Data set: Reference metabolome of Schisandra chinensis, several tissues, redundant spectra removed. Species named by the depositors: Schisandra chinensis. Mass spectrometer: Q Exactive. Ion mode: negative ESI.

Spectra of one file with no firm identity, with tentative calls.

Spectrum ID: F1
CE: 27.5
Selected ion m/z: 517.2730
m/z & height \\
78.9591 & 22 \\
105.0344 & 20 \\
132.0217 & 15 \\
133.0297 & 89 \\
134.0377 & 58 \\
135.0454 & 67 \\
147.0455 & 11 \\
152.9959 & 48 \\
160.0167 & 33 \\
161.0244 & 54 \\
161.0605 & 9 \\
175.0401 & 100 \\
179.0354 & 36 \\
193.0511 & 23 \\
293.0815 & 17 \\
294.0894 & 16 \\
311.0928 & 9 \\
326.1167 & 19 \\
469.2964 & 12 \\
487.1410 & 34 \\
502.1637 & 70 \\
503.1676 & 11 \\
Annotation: Low-mass fragments fit 105.0344 C7H5O-. No formula scored well. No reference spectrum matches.

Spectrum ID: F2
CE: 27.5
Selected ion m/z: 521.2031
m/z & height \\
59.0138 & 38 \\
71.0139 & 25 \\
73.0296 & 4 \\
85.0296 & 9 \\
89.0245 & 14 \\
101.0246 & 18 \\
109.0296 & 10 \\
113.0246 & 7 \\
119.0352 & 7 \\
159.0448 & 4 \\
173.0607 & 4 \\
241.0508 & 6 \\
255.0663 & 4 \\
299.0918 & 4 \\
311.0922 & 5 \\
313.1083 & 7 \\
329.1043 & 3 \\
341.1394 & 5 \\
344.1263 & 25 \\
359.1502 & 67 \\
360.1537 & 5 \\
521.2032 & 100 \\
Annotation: Likely Isolariciresinol 9-O-glucoside, COc1cc(C2c3cc(O)c(OC)cc3CC(COC3OC(CO)C(O)C(O)C3O)C2CO)ccc1O or a close isomer (C26H34O11, [M-H]-).
Chance of each structure for C26H34O11 [M-H]-: 9% Isolariciresinol 9-O-glucoside, COc1cc(C2c3cc(O)c(OC)cc3CC(COC3OC(CO)C(O)C(O)C3O)C2CO)ccc1O | 6% Isolariciresinol 9'-O-glucoside, COc1cc(C2c3cc(O)c(OC)cc3CC(CO)C2COC2OC(CO)C(O)C(O)C2O)ccc1O | 85% other
Assigned peaks: 521.2032 = C26H33O11- (precursor) | 359.1502 = C20H23O6- | 344.1263 = C19H20O6-• | 341.1394 = C20H21O5- | 329.1043 = C18H17O6- | 313.1083 = C18H17O5- | 311.0922 = C18H15O5- | 255.0663 = C15H11O4- | 241.0508 = C14H9O4- | 173.0607 = C11H9O2- | 159.0448 = C10H7O2- | 119.0352 = C4H7O4- | 113.0246 = C5H5O3- | 109.0296 = C6H5O2- | 101.0246 = C4H5O3- | 89.0245 = C3H5O3- | 85.0296 = C4H5O2- | 73.0296 = C3H5O2- | 71.0139 = C3H3O2- | 59.0138 = C2H3O2-

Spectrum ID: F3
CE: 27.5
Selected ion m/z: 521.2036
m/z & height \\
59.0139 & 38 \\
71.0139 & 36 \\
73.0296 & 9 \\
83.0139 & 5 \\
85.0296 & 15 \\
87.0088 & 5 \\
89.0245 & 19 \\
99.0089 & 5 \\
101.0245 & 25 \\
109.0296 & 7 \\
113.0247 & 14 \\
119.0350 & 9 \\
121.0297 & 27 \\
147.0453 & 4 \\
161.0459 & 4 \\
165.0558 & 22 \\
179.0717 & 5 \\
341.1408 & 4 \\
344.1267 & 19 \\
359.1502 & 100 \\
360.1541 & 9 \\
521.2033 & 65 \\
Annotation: Likely Isolariciresinol 9-O-glucoside, COc1cc(C2c3cc(O)c(OC)cc3CC(COC3OC(CO)C(O)C(O)C3O)C2CO)ccc1O or a close isomer (C26H34O11, [M-H]-).
Chance of each structure for C26H34O11 [M-H]-: 9% Isolariciresinol 9-O-glucoside, COc1cc(C2c3cc(O)c(OC)cc3CC(COC3OC(CO)C(O)C(O)C3O)C2CO)ccc1O | 6% Isolariciresinol 9'-O-glucoside, COc1cc(C2c3cc(O)c(OC)cc3CC(CO)C2COC2OC(CO)C(O)C(O)C2O)ccc1O | 85% other
Assigned peaks: 521.2033 = C26H33O11- (precursor) | 359.1502 = C20H23O6- | 344.1267 = C19H20O6-• | 341.1408 = C20H21O5- | 179.0717 = C10H11O3- | 165.0558 = C9H9O3- | 147.0453 = C9H7O2- | 121.0297 = C7H5O2- | 119.0350 = C4H7O4- | 113.0247 = C5H5O3- | 109.0296 = C6H5O2- | 101.0245 = C4H5O3- | 99.0089 = C4H3O3- | 89.0245 = C3H5O3- | 87.0088 = C3H3O3- | 85.0296 = C4H5O2- | 83.0139 = C4H3O2- | 73.0296 = C3H5O2- | 71.0139 = C3H3O2- | 59.0139 = C2H3O2-

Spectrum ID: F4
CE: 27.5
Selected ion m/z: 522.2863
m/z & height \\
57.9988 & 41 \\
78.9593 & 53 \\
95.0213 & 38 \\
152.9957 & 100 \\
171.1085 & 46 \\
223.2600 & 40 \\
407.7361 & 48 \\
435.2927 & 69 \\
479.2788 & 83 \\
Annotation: Ion formula probably C31H40NO6-. Much of the strong signal is not assigned to this ion.

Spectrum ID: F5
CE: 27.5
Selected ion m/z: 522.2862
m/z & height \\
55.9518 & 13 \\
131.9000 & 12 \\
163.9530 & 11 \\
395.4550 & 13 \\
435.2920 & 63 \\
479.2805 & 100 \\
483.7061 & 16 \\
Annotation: Ion formula probably C31H40NO6-.
Assigned peaks: 479.2805 = C30H39O5- loss of HNCO | 435.2920 = C29H39O3- loss of C2HNO3

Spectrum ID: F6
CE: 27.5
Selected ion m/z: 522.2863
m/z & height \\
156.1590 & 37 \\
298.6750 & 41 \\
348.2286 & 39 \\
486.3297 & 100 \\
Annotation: Ion formula probably C31H40NO6-. Much of the strong signal is not assigned to this ion.

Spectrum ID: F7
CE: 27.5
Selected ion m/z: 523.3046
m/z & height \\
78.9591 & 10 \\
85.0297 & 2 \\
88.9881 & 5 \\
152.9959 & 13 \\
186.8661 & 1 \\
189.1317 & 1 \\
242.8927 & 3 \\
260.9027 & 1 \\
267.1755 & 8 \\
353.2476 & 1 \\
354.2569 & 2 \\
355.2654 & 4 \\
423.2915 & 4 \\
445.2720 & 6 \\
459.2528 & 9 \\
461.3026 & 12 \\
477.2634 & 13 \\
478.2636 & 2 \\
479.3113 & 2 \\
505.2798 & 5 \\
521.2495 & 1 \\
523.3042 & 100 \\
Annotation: Ion formula probably C25H48O9P-. Likely class: Glycerophospholipids.
Assigned peaks: 523.3042 = C25H48O9P- (precursor) | 477.2634 = C23H42O8P- loss of C2H6O | 459.2528 = C23H40O7P- loss of C2H8O2 | 445.2720 = C23H42O6P- loss of C2H6O3 | 355.2654 = C24H35O2- | 354.2569 = C24H34O2-• | 353.2476 = C17H38O5P- | 267.1755 = C19H23O- | 152.9959 = C3H6O5P- | 88.9881 = C2HO4- | 85.0297 = C4H5O2- | 78.9591 = O3P-

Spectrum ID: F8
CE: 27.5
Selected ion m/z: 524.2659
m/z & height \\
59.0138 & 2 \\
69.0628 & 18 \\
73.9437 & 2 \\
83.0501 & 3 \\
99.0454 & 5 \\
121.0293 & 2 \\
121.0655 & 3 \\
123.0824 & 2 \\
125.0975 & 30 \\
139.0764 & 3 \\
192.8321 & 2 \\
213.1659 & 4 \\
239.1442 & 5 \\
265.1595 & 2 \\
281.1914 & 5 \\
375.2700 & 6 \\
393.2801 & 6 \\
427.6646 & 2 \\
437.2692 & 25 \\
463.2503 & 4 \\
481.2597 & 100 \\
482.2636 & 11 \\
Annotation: Mass differences fit HNCO to 481.2597. Ranked ion formulas (unconfirmed): C30H38NO7- 0.71. The first would be C30H39NO7 as [M-H]-. Under C30H38NO7-: fragments: 481.2597 C29H37O6-, 437.2692 C28H37O4-, 393.2801 C27H37O2-, 375.2700 C27H35O-, 281.1914 C20H25O-, 239.1442 C17H19O-, 125.0975 C8H13O-, 99.0454 C5H7O2-. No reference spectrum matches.
